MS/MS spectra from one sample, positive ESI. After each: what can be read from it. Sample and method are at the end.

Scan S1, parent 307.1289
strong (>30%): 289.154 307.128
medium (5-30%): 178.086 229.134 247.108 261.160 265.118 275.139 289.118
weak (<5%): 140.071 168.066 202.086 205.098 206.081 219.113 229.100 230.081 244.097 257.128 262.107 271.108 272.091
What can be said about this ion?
Tentative composition C15H19N2O5+. Eluted at 4.2 min.
Annotated peaks: m/z 140.071 C7H10NO2+; m/z 168.066 C8H10NO3+; m/z 178.086 C10H12NO2+; m/z 202.086 C12H12NO2+; m/z 205.098 C11H13N2O2+; m/z 206.081 C11H12NO3+; m/z 219.113 C12H15N2O2+; m/z 229.134 C14H17N2O+; m/z 230.081 C13H12NO3+; m/z 244.097 C14H14NO3+; m/z 247.108 C13H15N2O3+; m/z 262.107 C14H16NO4+; m/z 265.118 C13H17N2O4+; m/z 271.108 C15H15N2O3+; m/z 272.091 C15H14NO4+; m/z 289.118 C15H17N2O4+; m/z 307.128 C15H19N2O5+ precursor

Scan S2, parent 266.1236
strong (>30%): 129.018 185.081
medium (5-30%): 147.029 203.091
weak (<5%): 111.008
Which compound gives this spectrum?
[M+NH4]+ of C10H16O7; best candidate, uncertain: 2-(2-butoxy-2-oxoethyl)-2-hydroxybutanedioic acid, CCCCOC(=O)CC(O)(CC(=O)O)C(=O)O. Class: Carboxylic acids and derivatives. Eluted at 4.4 min.
Annotated peaks: m/z 111.008 C5H3O3+; m/z 129.018 C5H5O4+; m/z 147.029 C5H7O5+; m/z 185.081 C9H13O4+; m/z 203.091 C9H15O5+
Possible structures for C10H16O7 [M+NH4]+ (probability): 2-(2-butoxy-2-oxoethyl)-2-hydroxybutanedioic acid, CCCCOC(=O)CC(O)(CC(=O)O)C(=O)O: 60%; not listed: 40%

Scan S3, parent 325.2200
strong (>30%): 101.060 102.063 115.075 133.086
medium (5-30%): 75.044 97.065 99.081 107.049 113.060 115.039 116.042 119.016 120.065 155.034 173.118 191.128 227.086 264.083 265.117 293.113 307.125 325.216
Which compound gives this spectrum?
Low-mass fragments fit 120.065 C4H10NO3+, 115.075 C6H11O2+, 115.039 C5H7O3+, 113.060 C6H9O2+, 107.049 C7H7O+, 101.060 C5H9O2+, 99.081 C6H11O+, 97.065 C6H9O+, 75.044 C3H7O2+. Eluted at 4.3 min.

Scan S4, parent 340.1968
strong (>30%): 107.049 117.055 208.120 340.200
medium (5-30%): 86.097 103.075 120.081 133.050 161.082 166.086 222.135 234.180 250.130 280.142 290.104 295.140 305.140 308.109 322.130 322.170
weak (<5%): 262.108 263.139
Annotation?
Low-mass fragments fit 133.050 C5H9O4+, 120.081 C8H10N+, 117.055 C5H9O3+, 107.049 C7H7O+, 103.075 C5H11O2+, 86.097 C5H12N+. Eluted at 4.4 min.

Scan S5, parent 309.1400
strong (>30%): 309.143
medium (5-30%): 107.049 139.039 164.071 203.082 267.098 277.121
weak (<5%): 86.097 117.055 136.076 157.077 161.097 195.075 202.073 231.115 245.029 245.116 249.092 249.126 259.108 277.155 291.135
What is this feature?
Low-mass fragments fit 157.077 C10H9N2+, 136.076 C8H10NO+, 107.049 C7H7O+, 86.097 C5H12N+. Possible markers: 136.076 (tyrosine immonium), 86.097 (leucine or isoleucine immonium). Eluted at 4.5 min.

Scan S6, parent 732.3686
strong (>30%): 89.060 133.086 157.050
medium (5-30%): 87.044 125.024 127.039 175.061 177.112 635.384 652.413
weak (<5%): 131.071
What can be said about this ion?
[M+NH4]+ of C28H58O18S; best candidate, uncertain: O=S(=O)(O)OCCOCCOCCOCCOCCOCCOCCOCCOCCOCCOCCOCCOCCOCCO. Eluted at 4.4 min.
Annotated peaks: m/z 87.044 C4H7O2+; m/z 89.060 C4H9O2+; m/z 125.024 C6H5O3+; m/z 127.039 C6H7O3+; m/z 131.071 C6H11O3+; m/z 133.086 C6H13O3+; m/z 157.050 C7H9O4+; m/z 175.061 C7H11O5+; m/z 177.112 C8H17O4+; m/z 635.384 C28H59O15+
Possible structures for C28H58O18S [M+NH4]+ (probability): O=S(=O)(O)OCCOCCOCCOCCOCCOCCOCCOCCOCCOCCOCCOCCOCCOCCO: 64%; not listed: 36%

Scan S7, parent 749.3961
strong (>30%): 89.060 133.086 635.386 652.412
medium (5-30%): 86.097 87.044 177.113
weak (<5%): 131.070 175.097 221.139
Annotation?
Tentative composition C28H65N2O18S+. This ion alone may not settle the call. Eluted at 4.4 min.
Annotated peaks: m/z 86.097 C5H12N+; m/z 87.044 C4H7O2+; m/z 89.060 C4H9O2+; m/z 131.070 C6H11O3+; m/z 133.086 C6H13O3+; m/z 175.097 C8H15O4+; m/z 177.113 C8H17O4+; m/z 221.139 C10H21O5+

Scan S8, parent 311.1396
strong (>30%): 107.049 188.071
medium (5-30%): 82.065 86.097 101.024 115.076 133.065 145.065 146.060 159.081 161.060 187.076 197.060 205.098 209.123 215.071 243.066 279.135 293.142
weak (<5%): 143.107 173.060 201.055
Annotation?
Tentatively O=C(O)C(Cc1c[nH]c2ccccc12)NCc1ccc(O)cc1 or a related isomer (C18H18N2O3, [M+H]+). Eluted at 4.2 min.
Annotated peaks: m/z 82.065 C5H8N+; m/z 86.097 C5H12N+; m/z 101.024 C4H5O3+; m/z 107.049 C7H7O+; m/z 115.076 C6H11O2+; m/z 133.065 C9H9O+; m/z 145.065 C10H9O+; m/z 146.060 C9H8NO+; m/z 159.081 C11H11O+; m/z 161.060 C10H9O2+; m/z 173.060 C11H9O2+; m/z 187.076 C12H11O2+; m/z 188.071 C11H10NO2+; m/z 197.060 C13H9O2+; m/z 201.055 C12H9O3+; m/z 205.098 C11H13N2O2+; m/z 215.071 C13H11O3+
Possible structures for C18H18N2O3 [M+H]+ (probability): O=C(O)C(Cc1c[nH]c2ccccc12)NCc1ccc(O)cc1: 16%; not listed: 84%

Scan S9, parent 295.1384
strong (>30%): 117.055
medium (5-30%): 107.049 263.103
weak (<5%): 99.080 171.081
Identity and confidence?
Likely formula C12H22O8 ([M+H]+, ion C12H23O8+). A better scan would help confirm this. Eluted at 4.4 min.
Annotated peaks: m/z 99.080 C6H11O+; m/z 107.049 C7H7O+; m/z 117.055 C5H9O3+
Possible structures for C12H22O8 [M+H]+ (probability): COC(=O)COCCOCCOCCOCC(=O)OC: 15%; O=C(O)CCOCCOCCOCCOCCC(=O)O: 5%; not listed: 80%

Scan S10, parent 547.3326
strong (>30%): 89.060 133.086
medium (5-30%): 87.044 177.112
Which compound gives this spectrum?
[M+H]+ of C24H50O13, probably dodecaethylene glycol, OCCOCCOCCOCCOCCOCCOCCOCCOCCOCCOCCOCCO. Class: Organooxygen compounds. Eluted at 4.4 min.
Annotated peaks: m/z 87.044 C4H7O2+; m/z 89.060 C4H9O2+ (*CCOCCO); m/z 133.086 C6H13O3+ (*CCOCCOCCO); m/z 177.112 C8H17O4+ (*CCOCCOCCOCCO)
Possible structures for C24H50O13 [M+H]+ (probability): dodecaethylene glycol, OCCOCCOCCOCCOCCOCCOCCOCCOCCOCCOCCOCCO: 84%; not listed: 16%

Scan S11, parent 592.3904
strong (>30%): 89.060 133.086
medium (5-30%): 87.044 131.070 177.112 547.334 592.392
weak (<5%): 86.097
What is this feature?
Likely formula C26H54O13 ([M+NH4]+, ion C26H58NO13+). Class: Organooxygen compounds. Eluted at 4.4 min.
Annotated peaks: m/z 87.044 C4H7O2+; m/z 89.060 C4H9O2+; m/z 131.070 C6H11O3+; m/z 133.086 C6H13O3+; m/z 177.112 C8H17O4+; m/z 547.334 C24H51O13+; m/z 592.392 C26H58NO13+ precursor
Possible structures for C26H54O13 [M+NH4]+ (probability): CCOCCOCCOCCOCCOCCOCCOCCOCCOCCOCCOCCOCCO: 43%; OCCOCCOCCOCCOCCOCCCCOCCOCCOCCOCCOCCOCCO: 5%; not listed: 52%

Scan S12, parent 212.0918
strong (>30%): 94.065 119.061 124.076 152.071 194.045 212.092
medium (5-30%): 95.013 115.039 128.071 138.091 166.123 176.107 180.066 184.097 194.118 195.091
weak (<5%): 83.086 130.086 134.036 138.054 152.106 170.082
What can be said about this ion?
Tentative composition C10H14NO4+. Eluted at 4.2 min.
Annotated peaks: m/z 83.086 C6H11+; m/z 94.065 C6H8N+; m/z 95.013 C5H3O2+; m/z 115.039 C5H7O3+; m/z 124.076 C7H10NO+; m/z 128.071 C6H10NO2+; m/z 130.086 C6H12NO2+; m/z 138.054 C7H8NO2+; m/z 138.091 C8H12NO+; m/z 152.071 C8H10NO2+; m/z 170.082 C8H12NO3+; m/z 180.066 C9H10NO3+; m/z 184.097 C9H14NO3+; m/z 212.092 C10H14NO4+ precursor

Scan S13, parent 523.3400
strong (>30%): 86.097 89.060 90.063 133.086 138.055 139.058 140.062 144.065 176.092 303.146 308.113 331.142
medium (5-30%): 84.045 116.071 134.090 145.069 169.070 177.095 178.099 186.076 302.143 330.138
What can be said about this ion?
Low-mass fragments fit 144.065 C6H10NO3+, 138.055 C7H8NO2+, 133.086 C6H13O3+, 116.071 C5H10NO2+, 89.060 C4H9O2+, 86.097 C5H12N+, 84.045 C4H6NO+. Possible markers: 133.086 (polyethylene glycol unit), 89.060 (polyethylene glycol unit), 86.097 (leucine or isoleucine immonium). Eluted at 4.3 min.

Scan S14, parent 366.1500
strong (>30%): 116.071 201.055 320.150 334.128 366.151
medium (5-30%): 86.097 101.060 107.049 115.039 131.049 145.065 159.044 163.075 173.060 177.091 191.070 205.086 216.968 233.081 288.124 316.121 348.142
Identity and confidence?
Low-mass fragments fit 116.071 C5H10NO2+, 115.039 C5H7O3+, 107.049 C7H7O+, 101.060 C5H9O2+, 86.097 C5H12N+. Eluted at 4.4 min.

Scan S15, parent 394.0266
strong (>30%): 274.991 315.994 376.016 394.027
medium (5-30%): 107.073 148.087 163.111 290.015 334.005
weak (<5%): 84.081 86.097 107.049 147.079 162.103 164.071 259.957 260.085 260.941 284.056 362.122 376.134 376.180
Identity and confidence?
Ranked ion formulas (unconfirmed): C16H13ClN3O5S+ (87% of fragment height). The first would be C16H12ClN3O5S as [M+H]+. Assuming C16H13ClN3O5S+: fragments: 376.016 C16H11ClN3O4S+, 334.005 C14H9ClN3O3S+, 315.994 C14H7ClN3O2S+, 290.015 C13H9ClN3OS+, 284.056 C15H10NO5+, 164.071 C9H10NO2+, 148.087 C8H10N3+, 107.049 C7H7O+. Losses from the precursor: H2O to 376.016, C2H4O2 to 334.005. Eluted at 4.3 min.

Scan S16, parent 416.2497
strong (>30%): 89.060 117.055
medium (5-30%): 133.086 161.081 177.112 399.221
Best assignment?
Tentatively COC(=O)COCCOCCOCCOCCOCCOCCOCCO or a related isomer (C17H34O10, [M+NH4]+). Class: Carboxylic acids and derivatives. Eluted at 4.3 min.
Annotated peaks: m/z 89.060 C4H9O2+; m/z 117.055 C5H9O3+; m/z 133.086 C6H13O3+; m/z 161.081 C7H13O4+; m/z 177.112 C8H17O4+
Possible structures for C17H34O10 [M+NH4]+ (probability): COC(=O)COCCOCCOCCOCCOCCOCCOCCO: 38%; not listed: 62%

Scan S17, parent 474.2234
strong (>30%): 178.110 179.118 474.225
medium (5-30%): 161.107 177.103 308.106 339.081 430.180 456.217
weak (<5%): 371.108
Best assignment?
Tentative composition C24H32N3O7+. This ion alone may not settle the call. Eluted at 4.2 min.
Annotated peaks: m/z 161.107 C10H13N2+; m/z 177.103 C10H13N2O+; m/z 178.110 C10H14N2O+•; m/z 179.118 C10H15N2O+; m/z 474.225 C24H32N3O7+ precursor

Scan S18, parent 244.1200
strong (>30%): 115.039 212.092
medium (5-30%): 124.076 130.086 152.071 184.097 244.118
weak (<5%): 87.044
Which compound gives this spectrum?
Likely formula C11H17NO5 ([M+H]+, ion C11H18NO5+). Eluted at 4.2 min.
Annotated peaks: m/z 87.044 C4H7O2+; m/z 115.039 C5H7O3+; m/z 124.076 C7H10NO+; m/z 130.086 C6H12NO2+; m/z 152.071 C8H10NO2+; m/z 184.097 C9H14NO3+; m/z 212.092 C10H14NO4+; m/z 244.118 C11H18NO5+ precursor

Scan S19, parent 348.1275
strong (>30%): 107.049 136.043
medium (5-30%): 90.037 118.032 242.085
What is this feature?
Tentative composition C17H19N2O6+. What was isolated is the M+1 isotope of that ion. Eluted at 4.2 min.

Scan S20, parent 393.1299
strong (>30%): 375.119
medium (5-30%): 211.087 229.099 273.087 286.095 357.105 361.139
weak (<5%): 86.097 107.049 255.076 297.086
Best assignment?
Likely formula C18H20N2O8 ([M+H]+, ion C18H21N2O8+). Eluted at 4.2 min.
Annotated peaks: m/z 86.097 C5H12N+; m/z 107.049 C7H7O+; m/z 211.087 C13H11N2O+; m/z 255.076 C14H11N2O3+; m/z 273.087 C14H13N2O4+; m/z 375.119 C18H19N2O7+

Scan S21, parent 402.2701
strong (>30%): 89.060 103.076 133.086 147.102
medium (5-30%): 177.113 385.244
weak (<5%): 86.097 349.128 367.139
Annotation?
[M+NH4]+ of C17H36O9, probably COCCOCCOCCOCCOCCOCCOCCOCCO. Class: Organooxygen compounds. Eluted at 4.2 min.
Annotated peaks: m/z 89.060 C4H9O2+; m/z 103.076 C5H11O2+ (*CCOCCOC); m/z 133.086 C6H13O3+; m/z 147.102 C7H15O3+ (*CCOCCOCCOC); m/z 177.113 C8H17O4+; m/z 385.244 C17H37O9+
Possible structures for C17H36O9 [M+NH4]+ (probability): COCCOCCOCCOCCOCCOCCOCCOCCO: 76%; not listed: 24%

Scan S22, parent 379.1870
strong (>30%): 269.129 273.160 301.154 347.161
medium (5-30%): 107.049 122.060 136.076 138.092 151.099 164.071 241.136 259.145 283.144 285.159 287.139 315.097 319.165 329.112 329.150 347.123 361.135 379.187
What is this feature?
Ranked ion formulas (unconfirmed): C19H27N2O6+ (80% of fragment height). The first would be C19H26N2O6 as [M+H]+. Assuming C19H27N2O6+: fragment formulas: 347.161 C18H23N2O5+, 329.150 C18H21N2O4+, 319.165 C17H23N2O4+, 301.154 C17H21N2O3+, 287.139 C16H19N2O3+, 285.159 C17H21N2O2+, 283.144 C17H19N2O2+, 273.160 C16H21N2O2+, 269.129 C16H17N2O2+, 259.145 C15H19N2O2+, 164.071 C9H10NO2+, 138.092 C8H12NO+, 136.076 C8H10NO+, 122.060 C7H8NO+, 107.049 C7H7O+. Losses from the precursor: CH4O to 347.161. Eluted at 4.2 min.

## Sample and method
Source given for the study: environmental samples
Mass spectrometer: Q Exactive
Preparation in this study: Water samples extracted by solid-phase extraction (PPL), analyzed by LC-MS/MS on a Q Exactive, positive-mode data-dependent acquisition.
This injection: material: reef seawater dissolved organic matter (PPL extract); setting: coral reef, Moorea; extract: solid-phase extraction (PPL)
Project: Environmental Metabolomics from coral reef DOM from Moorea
